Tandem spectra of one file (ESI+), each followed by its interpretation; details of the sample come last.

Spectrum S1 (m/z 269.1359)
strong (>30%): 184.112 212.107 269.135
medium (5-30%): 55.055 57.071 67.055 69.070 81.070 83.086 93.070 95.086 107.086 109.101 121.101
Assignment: Best ion formula, uncertain: C12H22NaO5+. The call may need more than this one scan. RT 147 s.

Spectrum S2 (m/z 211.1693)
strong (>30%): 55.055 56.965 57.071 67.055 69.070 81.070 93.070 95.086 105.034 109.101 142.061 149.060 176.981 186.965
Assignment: Small ions: 109.101 C8H13+, 95.086 C7H11+, 93.070 C7H9+, 81.070 C6H9+, 69.070 C5H9+, 67.055 C5H7+, 57.071 C4H9+, 55.055 C4H7+. RT 142 s.

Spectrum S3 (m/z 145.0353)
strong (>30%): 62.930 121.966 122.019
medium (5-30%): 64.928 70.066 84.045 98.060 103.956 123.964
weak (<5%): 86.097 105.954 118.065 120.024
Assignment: No confident match or formula. RT 145 s.

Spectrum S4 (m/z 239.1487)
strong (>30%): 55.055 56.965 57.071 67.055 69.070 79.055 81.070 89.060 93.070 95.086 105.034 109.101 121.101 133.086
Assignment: Best ion formula, uncertain: C10H23O6+. (p = 0.72). RT 144 s.
Structure candidates for C10H22O6 [M+H]+, most likely first: pentaethylene glycol, OCCOCCOCCOCCOCCO 0.18 | not listed 0.82
Peak formulas, by exact mass: 133.086 C6H13O3+ (C4H10O3 lost) | 121.101 C9H13+ (CH10O6 lost) | 109.101 C8H13+ (C2H10O6 lost) | 105.034 C7H5O+ (C3H18O5 lost) | 95.086 C7H11+ (C3H12O6 lost) | 93.070 C7H9+ (C3H14O6 lost) | 89.060 C4H9O2+ (C6H14O4 lost) | 81.070 C6H9+ (C4H14O6 lost) | 79.055 C6H7+ (C4H16O6 lost) | 69.070 C5H9+ (C5H14O6 lost) | 67.055 C5H7+ (C5H16O6 lost) | 57.071 C4H9+ (C6H14O6 lost) | 55.055 C4H7+ (C6H16O6 lost)

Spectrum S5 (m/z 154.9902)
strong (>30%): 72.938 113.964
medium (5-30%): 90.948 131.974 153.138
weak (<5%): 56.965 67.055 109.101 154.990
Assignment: Reads as iron adduct ion (FeC4H7N2O+). (p = 0.94). RT 143 s.

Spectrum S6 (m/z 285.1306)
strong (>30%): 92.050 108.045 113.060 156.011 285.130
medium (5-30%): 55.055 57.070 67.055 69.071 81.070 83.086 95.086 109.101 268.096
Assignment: Small ions: 113.060 C6H9O2+, 109.101 C8H13+, 108.045 C6H6NO+, 95.086 C7H11+, 92.050 C6H6N+, 83.086 C6H11+, 81.070 C6H9+, 69.071 C5H9+, 67.055 C5H7+, 57.070 C4H9+, 55.055 C4H7+. RT 143 s.

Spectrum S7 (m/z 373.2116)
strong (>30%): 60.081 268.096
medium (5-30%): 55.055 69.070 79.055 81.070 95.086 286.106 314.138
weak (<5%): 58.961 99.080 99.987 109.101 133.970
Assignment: Neutral losses: C3H9N to 314.138. Small ions: 95.086 C7H11+, 81.070 C6H9+, 79.055 C6H7+, 69.070 C5H9+, 60.081 C3H10N+, 55.055 C4H7+. Candidate ion formulas, none certain: C21H29N2O4+ 0.41. RT 145 s.

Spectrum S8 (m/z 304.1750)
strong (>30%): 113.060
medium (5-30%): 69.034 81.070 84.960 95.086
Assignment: [M+NH4]+ of C14H22O6, probably C=C(C)C(=O)OCCOCCOCCOC(=O)C(=C)C. Likely class: Carboxylic acids and derivatives. (p = 0.71). RT 142 s.
Structure candidates for C14H22O6 [M+NH4]+, most likely first: C=C(C)C(=O)OCCOCCOCCOC(=O)C(=C)C 0.71 | not listed 0.29
Peak formulas, by exact mass: 113.060 C6H9O2+ (*CCOC(=O)C(=C)C) | 95.086 C7H11+ | 81.070 C6H9+ | 69.034 C4H5O+ (*C(=O)C(=C)C)

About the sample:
MS platform: Q Exactive Plus
Method: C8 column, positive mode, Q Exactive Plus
Run type: pooled QC
Dataset: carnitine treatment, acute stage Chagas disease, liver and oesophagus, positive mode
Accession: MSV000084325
